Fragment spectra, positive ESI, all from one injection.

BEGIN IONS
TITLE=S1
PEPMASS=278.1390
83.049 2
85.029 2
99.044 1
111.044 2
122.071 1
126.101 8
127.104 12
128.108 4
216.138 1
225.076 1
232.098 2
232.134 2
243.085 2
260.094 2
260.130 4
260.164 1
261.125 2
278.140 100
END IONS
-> The ion is C15H20NO4+. This scan alone may not settle the call. Elutes at 1.4 min.

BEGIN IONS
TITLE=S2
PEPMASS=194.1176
85.029 1 C4H5O2+
93.070 2 C7H9+
107.086 2 C8H11+ (loss of C3H5NO2)
121.089 3 C8H11N+•
135.044 21 C8H7O2+ (loss of C3H9N)
135.080 3 C9H11O+ (loss of C2H5NO)
138.056 1
138.066 3
145.078 2
148.076 4 C9H10NO+ (loss of C2H6O)
148.113 2 C10H14N+ (loss of CH2O2)
152.071 1 C8H10NO2+ (loss of C3H6)
170.973 2
176.035 1
176.071 12
176.107 9 C11H14NO+ (loss of H2O)
181.072 2
194.117 100 C11H16NO2+ (precursor)
END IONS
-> Likely formula C11H15NO2 ([M+H]+, ion C11H16NO2+). Confidence 0.78. Elutes at 1.5 min.

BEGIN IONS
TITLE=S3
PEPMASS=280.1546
101.060 1 C5H9O2+
120.081 3 C8H10N+
134.097 1 C9H12N+
162.092 1 C10H12NO+
163.086 1
178.085 1
182.117 1 C10H16NO2+ (loss of C5H6O2)
218.081 1 C12H12NO3+ (loss of C3H10O)
220.133 1 C13H18NO2+ (loss of C2H4O2)
234.076 2
234.112 1
234.149 2 C14H20NO2+ (loss of CH2O2)
235.108 1
262.072 1
262.105 3
262.145 2 C15H20NO3+ (loss of H2O)
263.102 2
280.155 100 C15H22NO4+ (precursor)
END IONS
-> The ion is C15H22NO4+. Confidence 0.95. Elutes at 1.6 min.

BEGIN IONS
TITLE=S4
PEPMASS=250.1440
119.086 2 C9H11+
126.055 2 C6H8NO2+
141.055 2 C7H9O3+
147.081 2 C10H11O+
158.081 2 C7H12NO3+ (loss of C7H8)
176.108 2 C11H14NO+ (loss of C3H6O2)
188.126 2
190.086 2 C11H12NO2+ (loss of C3H8O)
190.122 1 C12H16NO+ (loss of C2H4O2)
191.070 3 C11H11O3+ (loss of C3H9N)
200.092 2
204.102 3 C12H14NO2+ (loss of C2H6O)
204.139 1 C13H18NO+ (loss of CH2O2)
206.118 2 C12H16NO2+ (loss of C2H4O)
218.103 1
232.096 6
232.133 5 C14H18NO2+ (loss of H2O)
250.144 100 C14H20NO3+ (precursor)
END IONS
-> The ion is C14H20NO3+. Confidence 1.00. Elutes at 1.6 min.

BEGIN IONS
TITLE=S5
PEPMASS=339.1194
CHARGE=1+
110.060 8 C6H8NO+
232.097 9 C13H14NO3+
248.091 7 C13H14NO4+ (loss of C2H5NO3)
260.094 7
275.102 19
276.087 10 C14H14NO5+ (loss of CH5NO2)
277.119 12 C14H17N2O4+ (loss of CH2O3)
293.112 27 C14H17N2O5+ (loss of CH2O2)
293.149 7
294.098 9 C14H16NO6+ (loss of CH3NO)
303.097 17
303.133 8
304.082 7 C15H14NO6+ (loss of H2O + NH3)
321.108 70 C15H17N2O6+ (loss of H2O)
321.146 28
322.090 17
322.133 9
339.118 100 C15H19N2O7+ (precursor)
END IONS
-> Likely formula C15H18N2O7 ([M+H]+, ion C15H19N2O7+). Confidence 0.86. Elutes at 1.7 min.

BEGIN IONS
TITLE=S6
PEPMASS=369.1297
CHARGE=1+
189.091 11 C12H13O2+
231.066 10 C13H11O4+
244.097 11 C14H14NO3+
287.097 18
291.097 12 C14H15N2O5+ (loss of C2H6O3)
305.110 26 C12H19NO8+•
306.099 13
307.128 15 C15H19N2O5+ (loss of CH2O3)
309.107 14
315.089 11
323.123 30 C15H19N2O6+ (loss of CH2O2)
333.106 34
334.094 19
351.079 11
351.118 100 C16H19N2O7+ (loss of H2O)
351.157 16
352.102 24 C16H18NO8+ (loss of NH3)
369.129 90 C16H21N2O8+ (precursor)
END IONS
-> Ion formula probably C16H21N2O8+. This scan alone may not settle the call. Confidence 0.89. Elutes at 1.7 min.

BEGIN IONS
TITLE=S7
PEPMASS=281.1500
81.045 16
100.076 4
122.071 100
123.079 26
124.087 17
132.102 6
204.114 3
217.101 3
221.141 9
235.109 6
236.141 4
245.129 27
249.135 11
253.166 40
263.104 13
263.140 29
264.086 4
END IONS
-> Neutral losses: H2O to 263.140, 2 H2O to 245.129. Small ions: 132.102 C6H14NO2+, 124.087 C6H10N3+, 122.071 C6H8N3+, 81.045 C4H5N2+. No formula scored well. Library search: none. Elutes at 1.9 min.

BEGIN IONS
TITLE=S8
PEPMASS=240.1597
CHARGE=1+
89.060 3
99.044 3 C5H7O2+
103.039 4 C4H7O3+
120.081 3 C8H10N+
121.084 3
122.088 3
150.056 3
159.065 5
176.071 3
178.086 3 C10H12NO2+ (loss of C3H10O)
180.138 5 C11H18NO+ (loss of C2H4O2)
194.081 5
195.122 3
222.076 7
222.110 4
222.148 8 C13H20NO2+ (loss of H2O)
223.109 3
240.160 100 C13H22NO3+ (precursor)
END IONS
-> Likely formula C13H21NO3 ([M+H]+, ion C13H22NO3+). Confidence 0.74. Elutes at 2.0 min.

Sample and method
Source given for the study: environmental samples
Instrument: Q Exactive
Preparation in this study: Seawater filtered (0.2 um Sterivex), acidified to pH 2, extracted on PPL cartridges, eluted with methanol; analysed by UHPLC-Q Exactive orbitrap LC-MS/MS.
Sample metadata: material: seawater dissolved organic matter extract; extract: PPL solid-phase extraction, methanol eluate; time: initial; setting: dark incubation experiment
Dataset: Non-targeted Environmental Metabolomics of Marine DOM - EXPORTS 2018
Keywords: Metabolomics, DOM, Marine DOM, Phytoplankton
